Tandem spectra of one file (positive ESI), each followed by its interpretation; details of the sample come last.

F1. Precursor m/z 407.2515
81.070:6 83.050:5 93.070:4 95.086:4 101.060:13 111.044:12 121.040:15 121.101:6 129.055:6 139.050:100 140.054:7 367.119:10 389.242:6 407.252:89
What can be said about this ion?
Fragments with one fitting formula: 139.050 C6H7N2O2+, 129.055 C6H9O3+, 121.101 C9H13+, 111.044 C6H7O2+, 101.060 C5H9O2+, 83.050 C5H7O+, 81.070 C6H9+. It comes off at 4.2 min.

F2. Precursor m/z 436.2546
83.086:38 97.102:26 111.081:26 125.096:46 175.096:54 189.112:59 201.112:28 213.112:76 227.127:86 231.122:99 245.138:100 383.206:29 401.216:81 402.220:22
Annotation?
Best ion formula, uncertain: C20H38NO9+. It comes off at 3.8 min.
Peaks:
401.216 C20H33O8+
383.206 C20H31O7+
245.138 C12H21O5+
231.122 C11H19O5+
227.127 C12H19O4+
213.112 C11H17O4+
201.112 C10H17O4+
189.112 C9H17O4+
175.096 C8H15O4+
125.096 C8H13O+
111.081 C7H11O+
97.102 C7H13+
83.086 C6H11+

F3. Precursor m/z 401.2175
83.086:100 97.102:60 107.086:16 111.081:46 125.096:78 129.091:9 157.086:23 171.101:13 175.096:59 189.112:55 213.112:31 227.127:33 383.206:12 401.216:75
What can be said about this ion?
Best ion formula, uncertain: C20H33O8+. It comes off at 3.8 min.
Peaks:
401.216 precursor
383.206 C20H31O7+
227.127 C12H19O4+
213.112 C11H17O4+
189.112 C9H17O4+
175.096 C8H15O4+
171.101 C9H15O3+
157.086 C8H13O3+
129.091 C7H13O2+
125.096 C8H13O+
111.081 C7H11O+
107.086 C8H11+
97.102 C7H13+
83.086 C6H11+

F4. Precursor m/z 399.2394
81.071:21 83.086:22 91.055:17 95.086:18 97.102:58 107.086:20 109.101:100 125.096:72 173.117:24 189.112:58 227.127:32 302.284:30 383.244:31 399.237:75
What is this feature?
Ion C21H35O7+, likely [M+H]+ of C21H34O7; structure open. It comes off at 4.3 min.
Peaks:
399.237 precursor
227.127 C12H19O4+
189.112 C9H17O4+
173.117 C9H17O3+
125.096 C8H13O+
109.101 C8H13+
107.086 C8H11+
97.102 C7H13+
95.086 C7H11+
91.055 C7H7+
83.086 C6H11+

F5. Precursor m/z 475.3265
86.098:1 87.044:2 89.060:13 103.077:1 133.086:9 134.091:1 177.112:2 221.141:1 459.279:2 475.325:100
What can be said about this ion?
Ranked ion formulas (unconfirmed): C25H47O8+ 0.64. Top candidate: [M+H]+ of C25H46O8. Assuming C25H47O8+: assigned ions: 89.060 C4H9O2+, 87.044 C4H7O2+. It comes off at 2.5 min.

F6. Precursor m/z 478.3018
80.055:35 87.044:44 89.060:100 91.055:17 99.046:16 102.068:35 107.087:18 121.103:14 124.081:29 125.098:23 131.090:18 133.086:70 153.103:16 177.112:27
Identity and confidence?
Ion C23H44NO9+, likely [M+NH4]+ of C23H40O9; structure open. This scan alone may not settle the call. It comes off at 4.1 min.
Peaks:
89.060 C4H9O2+
87.044 C4H7O2+

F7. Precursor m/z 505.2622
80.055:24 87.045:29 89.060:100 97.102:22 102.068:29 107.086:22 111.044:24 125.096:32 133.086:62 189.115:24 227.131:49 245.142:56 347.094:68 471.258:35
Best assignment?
Fragments with one fitting formula: 125.096 C8H13O+, 111.044 C6H7O2+, 107.086 C8H11+, 97.102 C7H13+, 89.060 C4H9O2+, 87.045 C4H7O2+. Often a marker: 89.060 (polyethylene glycol unit); isomers are possible. It comes off at 4.0 min.

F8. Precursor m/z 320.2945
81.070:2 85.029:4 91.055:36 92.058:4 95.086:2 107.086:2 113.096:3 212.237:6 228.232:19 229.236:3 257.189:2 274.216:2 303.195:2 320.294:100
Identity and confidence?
Ion C21H38NO+, likely [M]+ of C21H38NO; structure open. Class: Benzene and substituted derivatives. It comes off at 4.2 min.
Structure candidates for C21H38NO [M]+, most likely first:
benzyl-(2-hydroxydodecyl)-dimethylazanium, CCCCCCCCCCC(O)C[N+](C)(C)Cc1ccccc1, p=9%
benzyl-(12-hydroxydodecyl)-dimethylazanium, C[N+](C)(CCCCCCCCCCCCO)Cc1ccccc1, p=5%
none of these, p=86%
Peaks:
320.294 precursor
228.232 C14H30NO+
212.237 C14H30N+
113.096 C7H13O+
107.086 C8H11+
95.086 C7H11+
91.055 C7H7+
81.070 C6H9+

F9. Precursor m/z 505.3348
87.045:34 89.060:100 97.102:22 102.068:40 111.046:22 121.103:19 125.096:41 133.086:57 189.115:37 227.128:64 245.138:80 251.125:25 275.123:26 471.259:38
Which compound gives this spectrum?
Fragments with one fitting formula: 125.096 C8H13O+, 97.102 C7H13+, 89.060 C4H9O2+, 87.045 C4H7O2+. Often a marker: 89.060 (polyethylene glycol unit); isomers are possible. It comes off at 4.0 min.

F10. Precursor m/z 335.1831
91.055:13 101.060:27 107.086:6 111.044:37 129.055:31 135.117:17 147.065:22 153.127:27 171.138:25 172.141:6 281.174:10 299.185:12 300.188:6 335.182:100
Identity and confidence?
Best ion formula, uncertain: C17H28NaO5+. This scan alone may not settle the call. It comes off at 4.3 min.
Peaks:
335.182 precursor
281.174 C16H25O4+
171.138 C10H19O2+
153.127 C10H17O+
147.065 C6H11O4+
135.117 C10H15+
129.055 C6H9O3+
111.044 C6H7O2+
107.086 C8H11+
101.060 C5H9O2+
91.055 C7H7+

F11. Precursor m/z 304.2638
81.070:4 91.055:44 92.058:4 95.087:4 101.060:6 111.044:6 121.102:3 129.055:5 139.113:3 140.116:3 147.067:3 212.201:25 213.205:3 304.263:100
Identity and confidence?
Ranked ion formulas (unconfirmed): C20H34NO+ 0.55. Top candidate: [M+H]+ of C20H33NO. Assuming C20H34NO+: peaks explained: 212.201 C13H26NO+, 121.102 C9H13+, 91.055 C7H7+, 81.070 C6H9+. It comes off at 4.0 min.

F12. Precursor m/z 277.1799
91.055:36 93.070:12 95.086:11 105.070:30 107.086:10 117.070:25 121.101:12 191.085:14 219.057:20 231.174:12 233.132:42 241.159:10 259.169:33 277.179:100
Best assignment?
Neutral losses: 2 H2O to 241.159. Fragments with one fitting formula: 121.101 C9H13+, 117.070 C9H9+, 107.086 C8H11+, 105.070 C8H9+, 95.086 C7H11+, 93.070 C7H9+, 91.055 C7H7+. Often a marker: 91.055 (benzyl or tropylium); isomers are possible. It comes off at 4.2 min.

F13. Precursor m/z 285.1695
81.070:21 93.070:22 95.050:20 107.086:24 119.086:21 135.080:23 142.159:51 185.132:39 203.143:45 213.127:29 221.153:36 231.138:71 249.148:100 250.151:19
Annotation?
Ion C15H25O5+, likely [M+H]+ of C15H24O5; structure open. It comes off at 3.7 min.
Peaks:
249.148 C15H21O3+
231.138 C15H19O2+
221.153 C14H21O2+
213.127 C15H17O+
203.143 C14H19O+
185.132 C14H17+
135.080 C9H11O+
119.086 C9H11+
107.086 C8H11+
95.050 C6H7O+
93.070 C7H9+
81.070 C6H9+

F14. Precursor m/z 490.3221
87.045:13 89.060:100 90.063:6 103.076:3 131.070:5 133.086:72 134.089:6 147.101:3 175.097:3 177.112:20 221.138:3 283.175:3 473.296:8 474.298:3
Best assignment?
Likely COCCOCCOCCOCCOCCOCCOCCOCCOCCOCCO (C21H44O11, [M+NH4]+). It comes off at 2.4 min.
Structure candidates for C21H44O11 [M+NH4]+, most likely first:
COCCOCCOCCOCCOCCOCCOCCOCCOCCOCCO, p=72%
none of these, p=28%
Peaks:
473.296 C21H45O11+
131.070 C6H11O3+
89.060 C4H9O2+
87.045 C4H7O2+

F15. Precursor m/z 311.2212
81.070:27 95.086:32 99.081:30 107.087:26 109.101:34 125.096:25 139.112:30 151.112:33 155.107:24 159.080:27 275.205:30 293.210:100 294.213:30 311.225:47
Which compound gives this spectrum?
The ion is C18H31O4+. It comes off at 4.1 min.
Peaks:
311.225 precursor
159.080 C11H11O+
155.107 C9H15O2+
151.112 C10H15O+
139.112 C9H15O+
125.096 C8H13O+
109.101 C8H13+
99.081 C6H11O+
95.086 C7H11+
81.070 C6H9+

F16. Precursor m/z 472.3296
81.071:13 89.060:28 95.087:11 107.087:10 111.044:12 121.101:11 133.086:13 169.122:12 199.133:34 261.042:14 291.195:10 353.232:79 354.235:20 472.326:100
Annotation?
Fragments with one fitting formula: 169.122 C10H17O2+, 121.101 C9H13+, 111.044 C6H7O2+, 89.060 C4H9O2+. Often a marker: 89.060 (polyethylene glycol unit); isomers are possible. It comes off at 3.7 min.

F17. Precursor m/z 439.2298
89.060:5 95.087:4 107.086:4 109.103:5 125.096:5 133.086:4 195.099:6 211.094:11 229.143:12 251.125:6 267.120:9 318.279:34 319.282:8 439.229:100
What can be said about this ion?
Ion C21H36NaO8+, likely [M+Na]+ of C21H36O8; structure open. This scan alone may not settle the call. It comes off at 4.3 min.
Peaks:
439.229 precursor
267.120 C12H20NaO5+
251.125 C12H20NaO4+
229.143 C12H21O4+
211.094 C9H16NaO4+
195.099 C9H16NaO3+
125.096 C8H13O+
107.086 C8H11+
89.060 C4H9O2+

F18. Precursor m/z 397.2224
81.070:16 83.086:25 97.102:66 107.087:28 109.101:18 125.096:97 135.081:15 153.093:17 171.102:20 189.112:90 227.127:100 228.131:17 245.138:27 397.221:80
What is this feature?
Ranked ion formulas (unconfirmed): C21H33O7+ 0.84. Top candidate: [M+H]+ of C21H32O7. Assuming C21H33O7+: fragments: 245.138 C12H21O5+, 227.127 C12H19O4+, 189.112 C9H17O4+, 171.102 C9H15O3+, 135.081 C9H11O+, 125.096 C8H13O+, 109.101 C8H13+, 97.102 C7H13+, 83.086 C6H11+, 81.070 C6H9+. It comes off at 4.1 min.

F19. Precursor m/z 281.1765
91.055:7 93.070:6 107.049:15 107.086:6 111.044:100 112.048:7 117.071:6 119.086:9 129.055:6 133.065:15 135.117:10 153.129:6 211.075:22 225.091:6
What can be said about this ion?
Fragments with one fitting formula: 135.117 C10H15+, 129.055 C6H9O3+, 119.086 C9H11+, 111.044 C6H7O2+, 107.086 C8H11+, 107.049 C7H7O+, 93.070 C7H9+, 91.055 C7H7+. It comes off at 4.3 min.

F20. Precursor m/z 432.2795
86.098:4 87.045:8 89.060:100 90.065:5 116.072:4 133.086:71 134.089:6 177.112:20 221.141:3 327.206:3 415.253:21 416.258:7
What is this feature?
Likely Nonaethylene glycol, OCCOCCOCCOCCOCCOCCOCCOCCOCCO (C18H38O10, [M+NH4]+). Class: Organooxygen compounds. It comes off at 2.4 min.
Structure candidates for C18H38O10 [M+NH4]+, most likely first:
Nonaethylene glycol, OCCOCCOCCOCCOCCOCCOCCOCCOCCO, p=87%
none of these, p=13%
Peaks:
415.253 C18H39O10+
89.060 C4H9O2+

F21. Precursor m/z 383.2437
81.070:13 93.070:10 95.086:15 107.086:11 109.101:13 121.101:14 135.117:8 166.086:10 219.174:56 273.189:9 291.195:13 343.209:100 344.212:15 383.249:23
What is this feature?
Best ion formula, uncertain: C21H35O6+. This scan alone may not settle the call. It comes off at 4.3 min.
Peaks:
291.195 C18H27O3+
219.174 C15H23O+
135.117 C10H15+
121.101 C9H13+
109.101 C8H13+
107.086 C8H11+
95.086 C7H11+
93.070 C7H9+
81.070 C6H9+

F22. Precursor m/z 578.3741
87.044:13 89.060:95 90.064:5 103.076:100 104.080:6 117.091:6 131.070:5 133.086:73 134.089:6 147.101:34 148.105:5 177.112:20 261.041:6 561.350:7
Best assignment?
Likely COCCOCCOCCOCCOCCOCCOCCOCCOCCOCCOCCOCCO (C25H52O13, [M+NH4]+). It comes off at 2.7 min.
Structure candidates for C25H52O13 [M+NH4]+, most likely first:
COCCOCCOCCOCCOCCOCCOCCOCCOCCOCCOCCOCCO, p=70%
none of these, p=30%
Peaks:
561.350 C25H53O13+
147.101 C7H15O3+
131.070 C6H11O3+
117.091 C6H13O2+
103.076 C5H11O2+
89.060 C4H9O2+
87.044 C4H7O2+

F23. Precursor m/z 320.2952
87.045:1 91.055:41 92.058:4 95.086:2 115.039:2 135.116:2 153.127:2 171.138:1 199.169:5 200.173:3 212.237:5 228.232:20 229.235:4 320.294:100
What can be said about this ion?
Ion C21H38NO+, likely [M]+ of C21H38NO; structure open. It comes off at 4.1 min.
Structure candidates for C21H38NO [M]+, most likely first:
benzyl-(2-hydroxydodecyl)-dimethylazanium, CCCCCCCCCCC(O)C[N+](C)(C)Cc1ccccc1, p=41%
none of these, p=59%
Peaks:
320.294 precursor
228.232 C14H30NO+
212.237 C14H30N+
153.127 C10H17O+
135.116 C10H15+
91.055 C7H7+

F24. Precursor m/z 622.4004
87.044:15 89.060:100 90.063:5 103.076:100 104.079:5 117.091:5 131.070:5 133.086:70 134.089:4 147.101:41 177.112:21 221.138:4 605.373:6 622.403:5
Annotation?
[M+NH4]+ of C27H56O14; best candidate, uncertain: COCCOCCOCCOCCOCCOCCOCCOCCOCCOCCOCCOCCOCCO. Class: Organooxygen compounds. It comes off at 2.8 min.
Structure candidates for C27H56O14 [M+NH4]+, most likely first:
COCCOCCOCCOCCOCCOCCOCCOCCOCCOCCOCCOCCOCCO, p=65%
none of these, p=35%
Peaks:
622.403 precursor
147.101 C7H15O3+
131.070 C6H11O3+
117.091 C6H13O2+
103.076 C5H11O2+
89.060 C4H9O2+
87.044 C4H7O2+

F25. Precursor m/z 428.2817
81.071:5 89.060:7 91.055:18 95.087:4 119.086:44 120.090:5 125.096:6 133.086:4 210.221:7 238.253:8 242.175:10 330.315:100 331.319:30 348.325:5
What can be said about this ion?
Fragments with one fitting formula: 125.096 C8H13O+, 119.086 C9H11+, 91.055 C7H7+, 89.060 C4H9O2+. Often a marker: 91.055 (benzyl or tropylium); isomers are possible. Ranked ion formulas (unconfirmed): C23H42NO4S+ 0.39. It comes off at 4.2 min.

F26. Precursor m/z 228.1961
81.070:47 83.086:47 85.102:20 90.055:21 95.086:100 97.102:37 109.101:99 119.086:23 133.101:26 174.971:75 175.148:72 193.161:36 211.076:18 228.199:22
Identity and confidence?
Tentatively 13-aminotridec-8-enoic acid, NCCCCC=CCCCCCCC(=O)O or a related isomer (C13H25NO2, [M+H]+). Class: Fatty Acyls. It comes off at 4.2 min.
Structure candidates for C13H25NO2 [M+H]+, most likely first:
13-aminotridec-8-enoic acid, NCCCCC=CCCCCCCC(=O)O, p=65%
none of these, p=35%
Peaks:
228.199 precursor
175.148 C13H19+
119.086 C9H11+
109.101 C8H13+
97.102 C7H13+
95.086 C7H11+
90.055 C3H8NO2+
85.102 C6H13+
83.086 C6H11+
81.070 C6H9+

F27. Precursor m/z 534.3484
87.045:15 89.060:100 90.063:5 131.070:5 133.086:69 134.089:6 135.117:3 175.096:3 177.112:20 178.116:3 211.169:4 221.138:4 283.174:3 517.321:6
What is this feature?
Ion C23H52NO12+, likely [M+NH4]+ of C23H48O12; structure open. It comes off at 2.5 min.
Structure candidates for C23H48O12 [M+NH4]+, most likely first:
COCCOCCOCCOCCOCCOCCOCCOCCOCCOCCOCCO, p=13%
CC(O)COCCOCCOCCOCCOCCOCCOCCOCCOCCOCCO, p=4%
none of these, p=83%
Peaks:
517.321 C23H49O12+
131.070 C6H11O3+
89.060 C4H9O2+
87.045 C4H7O2+

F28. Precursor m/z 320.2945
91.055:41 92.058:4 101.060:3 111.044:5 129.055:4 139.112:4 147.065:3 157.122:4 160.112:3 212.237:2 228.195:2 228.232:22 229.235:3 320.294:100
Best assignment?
Ion C21H38NO+, likely [M]+ of C21H38NO; structure open. This scan alone may not settle the call. It comes off at 4.0 min.
Structure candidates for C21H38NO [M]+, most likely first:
benzyl-(2-hydroxydodecyl)-dimethylazanium, CCCCCCCCCCC(O)C[N+](C)(C)Cc1ccccc1, p=12%
none of these, p=88%
Peaks:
320.294 precursor
228.232 C14H30NO+
212.237 C14H30N+
160.112 C11H14N+
139.112 C9H15O+
91.055 C7H7+

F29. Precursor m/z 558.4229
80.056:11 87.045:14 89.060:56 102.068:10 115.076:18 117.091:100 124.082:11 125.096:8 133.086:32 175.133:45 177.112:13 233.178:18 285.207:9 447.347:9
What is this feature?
Ion C27H60NO10+, likely [M+NH4]+ of C27H56O10; structure open. This scan alone may not settle the call. It comes off at 4.3 min.
Structure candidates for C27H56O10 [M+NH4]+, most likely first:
PPG (9), CC(O)COC(C)COC(C)COC(C)COC(C)COC(C)COC(C)COC(C)COC(C)CO, p=14%
none of these, p=86%
Peaks:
285.207 C16H29O4+
233.178 C15H23NO+•
175.133 C9H19O3+
125.096 C8H13O+
117.091 C6H13O2+
115.076 C6H11O2+
89.060 C4H9O2+
87.045 C4H7O2+

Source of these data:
Listed for the study as a whole: Homo sapiens, environmental samples
Mass spectrometer: Orbitrap (Q-Exactive)
Study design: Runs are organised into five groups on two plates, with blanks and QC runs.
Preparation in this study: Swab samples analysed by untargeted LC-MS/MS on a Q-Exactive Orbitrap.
Material: swab
Accession: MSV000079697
